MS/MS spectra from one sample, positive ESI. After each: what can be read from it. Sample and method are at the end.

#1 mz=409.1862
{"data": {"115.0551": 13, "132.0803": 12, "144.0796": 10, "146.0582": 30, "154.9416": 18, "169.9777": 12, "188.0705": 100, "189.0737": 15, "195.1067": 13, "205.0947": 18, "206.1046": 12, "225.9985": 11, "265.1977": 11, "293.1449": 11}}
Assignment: C22H25N4O4+; most likely C22H24N4O4 as [M+H]+. No structure assigned. Confidence 0.87. tR 158 s.
Assigned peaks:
  115.0551 C9H7+
  132.0803 C9H10N+
  188.0705 C11H10NO2+
  206.1046 C11H14N2O2+•

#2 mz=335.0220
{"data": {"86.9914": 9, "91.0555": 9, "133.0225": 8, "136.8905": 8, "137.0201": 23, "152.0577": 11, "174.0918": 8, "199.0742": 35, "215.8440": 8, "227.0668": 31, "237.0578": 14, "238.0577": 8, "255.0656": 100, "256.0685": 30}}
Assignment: Ion formula probably C15H11O7S+. Confidence 0.82. tR 238 s.
Ranked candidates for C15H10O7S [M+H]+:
  [3-(4-hydroxyphenyl)-4-oxochromen-7-yl] hydrogen sulfate, O=c1c(-c2ccc(O)cc2)coc2cc(OS(=O)(=O)O)ccc12 (14%)
  Daidzein 4'-sulfate, O=c1c(-c2ccc(OS(=O)(=O)O)cc2)coc2cc(O)ccc12 (11%)
  O=c1cc(-c2cccc(OS(=O)(=O)O)c2)oc2cc(O)ccc12 (3%)
  something else (72%)
Assigned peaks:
  199.0742 C13H11O2+ loss of C2O5S
  255.0656 C15H11O4+ loss of SO3

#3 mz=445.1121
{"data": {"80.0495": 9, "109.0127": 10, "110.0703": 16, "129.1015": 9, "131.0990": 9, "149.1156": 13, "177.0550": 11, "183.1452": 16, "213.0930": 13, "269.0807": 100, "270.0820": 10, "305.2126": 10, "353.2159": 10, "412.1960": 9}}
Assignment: Ion formula probably C22H21O10+. Confidence 0.59. tR 256 s.
Ranked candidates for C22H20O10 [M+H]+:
  Formononetin 7-O-glucuronide, COc1ccc(-c2coc3cc(OC4OC(C(=O)O)C(O)C(O)C4O)ccc3c2=O)cc1 (21%)
  COc1cc(OC2OC(C(=O)O)C(O)C(O)C2O)c2occ(-c3ccccc3)c(=O)c2c1 (4%)
  COc1ccc2c(=O)c(-c3ccc(OC4OC(C(=O)O)C(O)C(O)C4O)cc3)coc2c1 (in silico) (3%)
  something else (72%)
Assigned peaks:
  109.0127 C2H5O5+
  177.0550 C10H9O3+
  269.0807 C16H13O4+ loss of C6H8O6

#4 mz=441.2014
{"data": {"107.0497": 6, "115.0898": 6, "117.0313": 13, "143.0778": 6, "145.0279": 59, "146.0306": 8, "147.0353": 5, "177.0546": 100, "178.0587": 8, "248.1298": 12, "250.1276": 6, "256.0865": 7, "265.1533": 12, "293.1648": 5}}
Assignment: [M+H]+ of C24H28N2O6, probably Diferuloyl putrescine, COc1cc(C=CC(=O)NCCCCNC(=O)C=Cc2ccc(O)c(OC)c2)ccc1O. Confidence 0.78. tR 266 s.
Ranked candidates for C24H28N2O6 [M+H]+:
  Diferuloyl putrescine, COc1cc(C=CC(=O)NCCCCNC(=O)C=Cc2ccc(O)c(OC)c2)ccc1O (78%)
  something else (22%)
Assigned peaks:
  107.0497 C7H7O+
  145.0279 C9H5O2+
  177.0546 C10H9O3+ feruloyl acylium
  248.1298 C17H16N2+•
  250.1276 C10H20NO6+ loss of C14H9N
  265.1533 C14H21N2O3+ (*NCCCCNC(=O)C=Cc1ccc(O)c(OC)c1)
  293.1648 C19H21N2O+ loss of C5H8O5

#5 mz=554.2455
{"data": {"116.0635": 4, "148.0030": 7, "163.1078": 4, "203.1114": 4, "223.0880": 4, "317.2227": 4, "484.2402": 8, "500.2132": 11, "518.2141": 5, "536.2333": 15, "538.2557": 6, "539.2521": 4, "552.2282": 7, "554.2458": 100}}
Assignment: Losses from the precursor: H2O to 536.2333, 3 H2O to 500.2132. Tentative formulas, best first: C30H34F2N3O5+ (score 0.17, explains 72%). tR 281 s.

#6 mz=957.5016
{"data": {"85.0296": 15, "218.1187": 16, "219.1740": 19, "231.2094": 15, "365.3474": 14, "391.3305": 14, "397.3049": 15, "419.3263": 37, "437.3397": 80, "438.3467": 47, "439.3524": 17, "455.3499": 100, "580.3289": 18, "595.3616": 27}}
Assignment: Ion formula probably C48H77O19+. Confidence 0.58. tR 298 s.
Ranked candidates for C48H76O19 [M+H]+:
  CC1OC(OC2C(OC3C(OC4CCC5(C)C(CCC6(C)C5C(=O)C=C5C7CC(C)(C)CC(O)C7(C)CCC56C)C4(C)CO)OC(C(=O)O)C(O)C3O)OC(CO)C(O)C2O)C(O)C(O)C1O (14%)
  CC1OC(OC2CC(C)(C)CC3C4=CC(=O)C5C6(C)CCC(OC7OC(C(=O)O)C(O)C(O)C7OC7OC(CO)C(O)C(O)C7O)C(C)(CO)C6CCC5(C)C4(C)CCC23C)C(O)C(O)C1O (7%)
  CC1OC(OC2C(OC3C(OC4CCC5(C)C(CCC6(C)C5CC=C5C7CC(C)(C)CC(O)C7(C)C(=O)CC56CO)C4(C)C)OC(C(=O)O)C(O)C3O)OC(CO)C(O)C2O)C(O)C(O)C1O (6%)
  CC1OC(OC2C(O)C(OC3CCC4(C)C(CCC5(C)C4CC=C4C6CC(C)(C)CCC6(C(=O)OC6OC(CO)C(O)C(O)C6O)CCC45C)C3(C)CO)OC(C(=O)O)C2O)C(O)C(O)C1O (4%)
  something else (69%)
Assigned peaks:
  219.1740 C15H23O+
  231.2094 C17H27+
  437.3397 C30H45O2+
  438.3467 C30H46O2+•
  455.3499 C30H47O3+
  595.3616 C36H51O7+

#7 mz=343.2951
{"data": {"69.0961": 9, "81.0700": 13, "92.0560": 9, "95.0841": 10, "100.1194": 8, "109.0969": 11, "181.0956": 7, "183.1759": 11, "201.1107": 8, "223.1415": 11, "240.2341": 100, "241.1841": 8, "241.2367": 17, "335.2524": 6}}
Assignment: Ion formula C19H39N2O3+; adduct and structure open. tR 331 s.

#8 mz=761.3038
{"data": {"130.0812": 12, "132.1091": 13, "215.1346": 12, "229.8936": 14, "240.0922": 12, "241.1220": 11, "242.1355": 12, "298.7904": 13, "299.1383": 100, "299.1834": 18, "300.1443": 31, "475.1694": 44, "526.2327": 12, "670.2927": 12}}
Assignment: C39H45N4O12+; most likely C39H44N4O12 as [M+H]+. No structure assigned. This scan alone may not settle the call. Confidence 0.72. tR 350 s.
Ranked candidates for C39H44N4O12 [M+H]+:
  Bilirubin glucuronide, C=CC1=C(C)C(=Cc2[nH]c(Cc3[nH]c(C=C4NC(=O)C(C)=C4C=C)c(C)c3CCC(=O)O)c(CCC(=O)OC3OC(C(=O)O)C(O)C(O)C3O)c2C)NC1=O (15%)
  mono(glucosyluronic acid)bilirubin, C=CC1=C(C)C(=Cc2[nH]c(Cc3[nH]c(C=C4NC(=O)C(C)=C4C=C)c(C)c3CCC(=O)OC3OC(C(=O)O)C(O)C(O)C3O)c(CCC(=O)O)c2C)NC1=O (11%)
  C=CC1=C(C)C(=Cc2[nH]c(Cc3[nH]c(C=C4NC(=O)C(C)=C4C=C)c(C)c3CCC(=O)O)c(CCC(=O)OC3C(O)OC(C(=O)O)C(O)C3O)c2C)NC1=O (4%)
  something else (70%)
Assigned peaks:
  240.0922 C19H12+•
  241.1220 C16H17O2+
  242.1355 C7H20N3O6+
  299.1383 C17H19N2O3+
  526.2327 C31H32N3O5+

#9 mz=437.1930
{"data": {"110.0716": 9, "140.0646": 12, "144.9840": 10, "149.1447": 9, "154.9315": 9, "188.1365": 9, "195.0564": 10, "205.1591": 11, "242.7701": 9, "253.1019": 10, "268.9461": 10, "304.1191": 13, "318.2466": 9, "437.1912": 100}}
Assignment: Ion formula probably C24H30NaO6+. This scan alone may not settle the call. tR 367 s.

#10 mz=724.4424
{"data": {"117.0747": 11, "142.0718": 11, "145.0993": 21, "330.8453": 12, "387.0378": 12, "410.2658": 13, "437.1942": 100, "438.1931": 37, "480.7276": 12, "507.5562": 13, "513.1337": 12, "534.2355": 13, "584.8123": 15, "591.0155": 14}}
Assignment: Unknown. tR 371 s.

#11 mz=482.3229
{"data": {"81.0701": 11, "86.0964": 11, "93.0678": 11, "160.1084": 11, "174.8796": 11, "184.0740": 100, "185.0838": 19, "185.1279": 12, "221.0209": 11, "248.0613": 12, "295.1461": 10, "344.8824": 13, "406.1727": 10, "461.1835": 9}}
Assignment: Low-mass fragments fit 86.0964 C5H12N+, 81.0701 C6H9+. tR 383 s.

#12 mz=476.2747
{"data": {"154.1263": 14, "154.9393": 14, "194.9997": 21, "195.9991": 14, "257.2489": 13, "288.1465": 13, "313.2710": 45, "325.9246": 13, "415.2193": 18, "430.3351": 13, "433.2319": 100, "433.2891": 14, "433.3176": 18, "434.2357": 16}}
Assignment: Probably LPE 16:0, C21H44NO7P, as [M+Na]+. tR 405 s.

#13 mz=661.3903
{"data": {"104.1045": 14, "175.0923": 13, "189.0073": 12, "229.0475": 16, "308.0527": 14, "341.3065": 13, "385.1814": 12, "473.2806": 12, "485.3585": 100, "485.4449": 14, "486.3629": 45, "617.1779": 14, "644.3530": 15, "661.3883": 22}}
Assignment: Losses from the precursor: C6H8O6 to 485.3585. tR 413 s.

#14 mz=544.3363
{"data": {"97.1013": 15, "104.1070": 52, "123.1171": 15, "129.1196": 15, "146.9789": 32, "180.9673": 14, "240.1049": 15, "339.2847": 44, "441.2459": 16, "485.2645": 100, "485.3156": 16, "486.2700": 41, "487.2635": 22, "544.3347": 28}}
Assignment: C26H52NNaO7P+; most likely C26H52NO7P as [M+Na]+. No structure assigned. Confidence 0.71. tR 416 s.
Assigned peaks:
  97.1013 C7H13+
  104.1070 C5H14NO+
  123.1171 C9H15+
  485.2645 C23H43NaO7P+ loss of C3H9N
  544.3347 C26H52NNaO7P+ precursor

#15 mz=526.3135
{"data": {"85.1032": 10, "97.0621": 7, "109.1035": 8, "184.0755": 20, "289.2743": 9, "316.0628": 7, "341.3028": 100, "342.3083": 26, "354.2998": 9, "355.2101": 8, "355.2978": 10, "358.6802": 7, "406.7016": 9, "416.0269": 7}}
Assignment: Ion formula probably C24H49NO9P+. tR 431 s.

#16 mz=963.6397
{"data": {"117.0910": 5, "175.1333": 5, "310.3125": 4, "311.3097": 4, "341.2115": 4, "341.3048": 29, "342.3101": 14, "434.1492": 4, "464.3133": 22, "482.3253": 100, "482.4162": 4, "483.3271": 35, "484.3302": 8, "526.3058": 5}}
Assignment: Ion formula probably C46H97N2O14P2+. This scan alone may not settle the call. Confidence 0.73. tR 442 s.
Assigned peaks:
  117.0910 C6H13O2+
  175.1333 C9H19O3+
  341.3048 C21H41O3+

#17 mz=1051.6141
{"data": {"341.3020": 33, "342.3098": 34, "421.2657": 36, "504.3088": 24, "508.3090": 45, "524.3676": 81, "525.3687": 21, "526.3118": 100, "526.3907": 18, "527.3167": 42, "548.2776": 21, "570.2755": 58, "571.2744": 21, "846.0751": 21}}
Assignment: Ion formula probably C48H97N2O18P2+. This scan alone may not settle the call. Some main peaks are unassigned, so the spectrum may be mixed. tR 443 s.

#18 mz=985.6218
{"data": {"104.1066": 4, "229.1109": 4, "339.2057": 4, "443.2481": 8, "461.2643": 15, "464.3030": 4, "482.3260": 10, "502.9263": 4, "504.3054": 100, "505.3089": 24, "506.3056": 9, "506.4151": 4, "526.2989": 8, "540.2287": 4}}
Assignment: Ion formula probably C46H96N2NaO14P2+. Confidence 0.78. tR 445 s.

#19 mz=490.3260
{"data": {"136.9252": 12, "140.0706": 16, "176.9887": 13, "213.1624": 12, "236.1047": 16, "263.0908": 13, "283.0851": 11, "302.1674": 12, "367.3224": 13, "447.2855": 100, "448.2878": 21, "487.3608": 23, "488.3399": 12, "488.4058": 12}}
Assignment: Ion formula probably C23H50NNaO6P+. This scan alone may not settle the call. tR 452 s.

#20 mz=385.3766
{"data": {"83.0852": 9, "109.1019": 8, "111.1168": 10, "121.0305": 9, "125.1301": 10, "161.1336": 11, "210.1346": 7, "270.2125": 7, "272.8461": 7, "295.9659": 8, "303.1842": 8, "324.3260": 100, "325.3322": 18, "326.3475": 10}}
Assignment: Ion formula probably C23H49N2O2+. This scan alone may not settle the call. Confidence 0.79. tR 463 s.
Ranked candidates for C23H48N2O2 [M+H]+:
  N,N-dimethyl-3-(octadecanoylamino)propan-1-amine oxide, CCCCCCCCCCCCCCCCCC(=O)NCCC[N+](C)(C)[O-] (13%)
  something else (87%)
Assigned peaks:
  83.0852 C6H11+
  109.1019 C8H13+
  111.1168 C8H15+
  324.3260 C21H42NO+ loss of C2H7NO

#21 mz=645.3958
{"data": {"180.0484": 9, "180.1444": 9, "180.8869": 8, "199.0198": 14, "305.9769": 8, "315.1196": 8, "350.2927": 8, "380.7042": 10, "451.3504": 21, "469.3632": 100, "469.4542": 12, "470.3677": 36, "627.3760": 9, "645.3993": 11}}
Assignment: Ion formula probably C35H58NaO9+. Confidence 0.82. tR 464 s.
Assigned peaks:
  315.1196 C16H20NaO5+
  469.3632 C29H50NaO3+ loss of C6H8O6
  645.3993 C35H58NaO9+ precursor

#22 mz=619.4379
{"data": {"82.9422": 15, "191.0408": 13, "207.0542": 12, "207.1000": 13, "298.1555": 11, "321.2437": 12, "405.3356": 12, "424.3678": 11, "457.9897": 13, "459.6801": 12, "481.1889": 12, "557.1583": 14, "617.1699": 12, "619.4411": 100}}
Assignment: Ion formula probably C31H64NaO10+. This ion alone may not settle the call. tR 467 s.

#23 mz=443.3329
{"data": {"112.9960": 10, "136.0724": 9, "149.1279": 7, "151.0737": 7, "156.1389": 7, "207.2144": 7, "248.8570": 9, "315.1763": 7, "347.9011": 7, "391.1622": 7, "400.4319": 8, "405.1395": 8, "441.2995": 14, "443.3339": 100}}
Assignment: Low-mass fragments fit 156.1389 C9H18NO+, 149.1279 C6H17N2O2+. tR 473 s.

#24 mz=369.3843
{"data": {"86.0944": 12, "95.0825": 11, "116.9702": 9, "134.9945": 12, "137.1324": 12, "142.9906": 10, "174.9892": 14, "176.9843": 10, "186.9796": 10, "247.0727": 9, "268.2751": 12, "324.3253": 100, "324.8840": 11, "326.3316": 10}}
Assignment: Ion formula probably C23H49N2O+. Confidence 0.68. tR 496 s.
Ranked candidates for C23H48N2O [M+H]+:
  Stearamidopropyl dimethylamine, CCCCCCCCCCCCCCCCCC(=O)NCCCN(C)C (47%)
  N-[3-(dimethylamino)propyl]-16-methylheptadecanamide, CC(C)CCCCCCCCCCCCCCC(=O)NCCCN(C)C (8%)
  something else (45%)
Assigned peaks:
  137.1324 C10H17+
  324.3253 C21H42NO+ loss of C2H7N

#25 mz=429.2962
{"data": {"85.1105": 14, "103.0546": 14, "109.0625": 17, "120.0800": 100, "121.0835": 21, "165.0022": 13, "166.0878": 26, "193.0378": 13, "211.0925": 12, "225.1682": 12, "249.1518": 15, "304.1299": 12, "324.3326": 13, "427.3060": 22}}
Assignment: Low-mass fragments fit 120.0800 C8H10N+, 103.0546 C8H7+. tR 512 s.

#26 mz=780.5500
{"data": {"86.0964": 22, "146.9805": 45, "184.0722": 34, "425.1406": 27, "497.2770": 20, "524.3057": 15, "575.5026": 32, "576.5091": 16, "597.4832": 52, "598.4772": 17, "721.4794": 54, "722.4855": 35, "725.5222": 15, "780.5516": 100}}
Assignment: C42H80NNaO8P+; most likely C42H80NO8P as [M+Na]+. No structure assigned. tR 517 s.

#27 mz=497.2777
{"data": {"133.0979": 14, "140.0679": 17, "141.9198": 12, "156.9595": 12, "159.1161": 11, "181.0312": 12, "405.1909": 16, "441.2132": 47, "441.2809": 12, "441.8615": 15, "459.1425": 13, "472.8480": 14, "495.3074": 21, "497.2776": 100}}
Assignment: Ion formula probably C28H43NaO4P+. This ion alone may not settle the call. tR 520 s.

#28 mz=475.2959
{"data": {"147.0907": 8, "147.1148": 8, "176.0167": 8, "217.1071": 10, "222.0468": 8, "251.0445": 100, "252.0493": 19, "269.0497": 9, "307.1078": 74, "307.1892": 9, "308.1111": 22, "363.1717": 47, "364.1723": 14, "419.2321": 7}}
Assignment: Ion formula probably C28H44O4P+. tR 520 s.

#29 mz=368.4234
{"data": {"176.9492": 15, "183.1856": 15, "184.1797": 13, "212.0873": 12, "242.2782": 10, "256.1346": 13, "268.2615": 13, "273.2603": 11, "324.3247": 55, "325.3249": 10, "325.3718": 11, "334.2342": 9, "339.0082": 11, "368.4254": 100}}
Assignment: Ion formula probably C25H54N+. This scan alone may not settle the call. Some main peaks are unassigned, so the spectrum may be mixed. tR 553 s.

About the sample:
Organism: Mus musculus
Mass spectrometer: maXis
Run details: health: healthy; sex: female; method: extraction ethanol-water (9:1); C18 positive ESI; extract: ethanol-water (9:1); genotype: germ free
Study: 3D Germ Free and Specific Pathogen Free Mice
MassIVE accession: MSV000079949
